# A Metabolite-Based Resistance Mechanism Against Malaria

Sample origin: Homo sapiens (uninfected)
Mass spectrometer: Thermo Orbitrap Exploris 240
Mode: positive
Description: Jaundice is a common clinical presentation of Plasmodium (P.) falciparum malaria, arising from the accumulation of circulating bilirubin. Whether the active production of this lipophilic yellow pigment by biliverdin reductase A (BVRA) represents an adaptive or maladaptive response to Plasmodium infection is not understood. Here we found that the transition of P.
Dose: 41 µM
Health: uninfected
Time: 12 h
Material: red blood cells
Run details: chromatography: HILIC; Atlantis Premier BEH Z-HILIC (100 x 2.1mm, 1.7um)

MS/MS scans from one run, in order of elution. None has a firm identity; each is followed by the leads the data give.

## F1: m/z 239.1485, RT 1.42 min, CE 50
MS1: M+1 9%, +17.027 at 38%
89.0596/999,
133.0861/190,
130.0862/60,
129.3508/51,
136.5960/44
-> Tentatively pentaethylene glycol, OCCOCCOCCOCCOCCO (C10H22O6, [M+H]+).
Structure candidates for C10H22O6 [M+H]+, most likely first: pentaethylene glycol, OCCOCCOCCOCCOCCO (0.52); none of these (0.48)
Peak formulas, by exact mass: 133.0861 C6H13O3+ loss of C4H10O3; 89.0596 C4H9O2+ loss of C6H14O4

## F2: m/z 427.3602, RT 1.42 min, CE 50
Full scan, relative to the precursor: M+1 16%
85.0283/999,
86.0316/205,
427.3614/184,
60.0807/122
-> Ion formula C25H48NO4+; adduct and structure open. The selected precursor is its M+1 isotope peak.

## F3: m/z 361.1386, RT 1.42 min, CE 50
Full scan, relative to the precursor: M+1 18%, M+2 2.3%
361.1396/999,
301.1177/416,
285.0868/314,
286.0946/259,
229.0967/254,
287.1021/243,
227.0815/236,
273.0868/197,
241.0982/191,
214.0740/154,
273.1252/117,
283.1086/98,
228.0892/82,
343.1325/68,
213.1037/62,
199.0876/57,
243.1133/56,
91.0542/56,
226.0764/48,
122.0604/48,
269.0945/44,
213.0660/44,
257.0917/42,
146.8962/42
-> Ion C18H21N2O6+, likely [M+H]+ of C18H20N2O6; structure open.
Peak formulas, by exact mass: 361.1396 C18H21N2O6+ precursor; 301.1177 C16H17N2O4+ loss of C2H4O2; 287.1021 C15H15N2O4+ loss of C3H6O2; 286.0946 C15H14N2O4+•; 285.0868 C15H13N2O4+ loss of C3H8O2; 273.0868 C14H13N2O4+ loss of C4H8O2; 257.0917 C14H13N2O3+ loss of C4H8O3; 243.1133 C14H15N2O2+ loss of C4H6O4; 229.0967 C13H13N2O2+ loss of C5H8O4; 228.0892 C13H12N2O2+•; 227.0815 C13H11N2O2+ loss of C5H10O4; 214.0740 C12H10N2O2+•; 213.0660 C12H9N2O2+ loss of C6H12O4; 122.0604 C7H8NO+; 91.0542 C7H7+

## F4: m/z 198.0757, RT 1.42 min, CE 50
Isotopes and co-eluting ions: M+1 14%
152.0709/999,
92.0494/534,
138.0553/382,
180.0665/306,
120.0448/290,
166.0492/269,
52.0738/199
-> Ion C9H12NO4+, likely [M+H]+ of C9H11NO4; structure open.
Peak formulas, by exact mass: 166.0492 C8H8NO3+ loss of CH4O; 152.0709 C8H10NO2+ loss of CH2O2; 138.0553 C7H8NO2+ loss of C2H4O2; 120.0448 C7H6NO+ loss of C2H6O3; 92.0494 C6H6N+ loss of C3H6O4

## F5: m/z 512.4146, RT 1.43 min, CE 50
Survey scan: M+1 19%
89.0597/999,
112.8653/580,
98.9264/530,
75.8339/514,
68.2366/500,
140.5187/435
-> Ion formula probably C26H58NO8+. Much of the strong signal is not assigned to this ion.

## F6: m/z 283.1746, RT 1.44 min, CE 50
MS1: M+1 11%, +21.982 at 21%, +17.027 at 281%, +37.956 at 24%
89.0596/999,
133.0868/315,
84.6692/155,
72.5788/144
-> Hexaethylene glycol, OCCOCCOCCOCCOCCOCCO; C12H26O7, [M+H]+. No standard was run. Likely class: Organooxygen compounds.
Structure candidates for C12H26O7 [M+H]+, most likely first: Hexaethylene glycol, OCCOCCOCCOCCOCCOCCO (0.94); none of these (0.06)
Peak formulas, by exact mass: 133.0868 C6H13O3+ (*CCOCCOCCO); 89.0596 C4H9O2+ (*CCOCCO)

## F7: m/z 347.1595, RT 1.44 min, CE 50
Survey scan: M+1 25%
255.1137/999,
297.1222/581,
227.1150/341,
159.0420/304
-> Ion formula probably C18H23N2O5+.

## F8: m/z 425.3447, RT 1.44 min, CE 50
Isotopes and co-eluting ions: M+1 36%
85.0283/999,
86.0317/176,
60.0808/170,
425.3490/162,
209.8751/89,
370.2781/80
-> Ion formula probably C25H46NO4+. The selected precursor is its M+1 isotope peak.

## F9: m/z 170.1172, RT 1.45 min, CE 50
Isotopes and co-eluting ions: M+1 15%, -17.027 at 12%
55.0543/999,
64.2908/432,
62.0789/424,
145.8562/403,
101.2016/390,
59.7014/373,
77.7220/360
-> Ion formula C9H16NO2+; adduct and structure open. Much of the strong signal is not assigned to this ion.

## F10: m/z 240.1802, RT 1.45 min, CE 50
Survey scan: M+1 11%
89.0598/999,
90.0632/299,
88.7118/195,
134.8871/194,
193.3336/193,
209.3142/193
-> Ion formula probably C10H26NO5+. Much of the strong signal is not assigned to this ion.

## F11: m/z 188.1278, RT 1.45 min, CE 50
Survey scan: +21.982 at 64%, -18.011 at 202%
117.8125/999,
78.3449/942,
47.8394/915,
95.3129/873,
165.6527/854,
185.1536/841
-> Ion formula probably C9H18NO3+. This scan alone may not settle the call. Much of the strong signal is not assigned to this ion.

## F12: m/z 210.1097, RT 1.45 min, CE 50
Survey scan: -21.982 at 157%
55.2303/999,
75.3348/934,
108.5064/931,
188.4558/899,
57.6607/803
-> Ion formula probably C9H17NNaO3+. Another ion of the same compound would help confirm this. Much of the strong signal is not assigned to this ion.

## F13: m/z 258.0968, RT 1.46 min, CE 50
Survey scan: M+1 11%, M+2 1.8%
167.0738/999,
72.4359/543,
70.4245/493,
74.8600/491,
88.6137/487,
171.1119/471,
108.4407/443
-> Ion formula C11H16NO6+; adduct and structure open. This scan alone may not settle the call. Much of the strong signal is not assigned to this ion.

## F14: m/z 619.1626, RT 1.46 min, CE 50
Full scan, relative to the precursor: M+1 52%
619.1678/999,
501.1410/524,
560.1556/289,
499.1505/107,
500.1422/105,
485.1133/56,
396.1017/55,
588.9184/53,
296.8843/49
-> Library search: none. Formula candidates: C32H26F3N4O4S+, score 0.15.

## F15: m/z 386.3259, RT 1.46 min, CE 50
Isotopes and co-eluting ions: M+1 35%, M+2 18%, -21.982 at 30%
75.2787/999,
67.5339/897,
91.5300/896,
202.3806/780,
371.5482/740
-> Ion formula probably C22H44NO4+. This scan alone may not settle the call. Much of the strong signal is not assigned to this ion.

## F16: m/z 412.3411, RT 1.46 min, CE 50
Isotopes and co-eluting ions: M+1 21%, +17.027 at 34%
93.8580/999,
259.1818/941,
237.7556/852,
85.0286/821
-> Ion formula probably C24H46NO4+. Much of the strong signal is not assigned to this ion.

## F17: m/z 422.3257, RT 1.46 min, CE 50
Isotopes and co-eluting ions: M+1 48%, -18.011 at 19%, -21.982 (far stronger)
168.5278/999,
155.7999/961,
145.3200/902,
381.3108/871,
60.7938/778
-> Ion formula probably C25H44NO4+. Another ion of the same compound would help confirm this. Much of the strong signal is not assigned to this ion.

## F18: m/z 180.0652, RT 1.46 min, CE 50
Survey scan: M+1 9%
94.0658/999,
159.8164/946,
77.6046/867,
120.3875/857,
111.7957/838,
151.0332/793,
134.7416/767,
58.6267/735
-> Ion C9H10NO3+, likely [M+H]+ of C9H9NO3; structure open. Much of the strong signal is not assigned to this ion.

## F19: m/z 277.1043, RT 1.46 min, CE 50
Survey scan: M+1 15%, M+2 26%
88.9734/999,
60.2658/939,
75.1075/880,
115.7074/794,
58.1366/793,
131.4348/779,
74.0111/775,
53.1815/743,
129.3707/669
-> Ion formula C10H22KO6+; adduct and structure open. Another ion of the same compound would help confirm this. Much of the strong signal is not assigned to this ion.
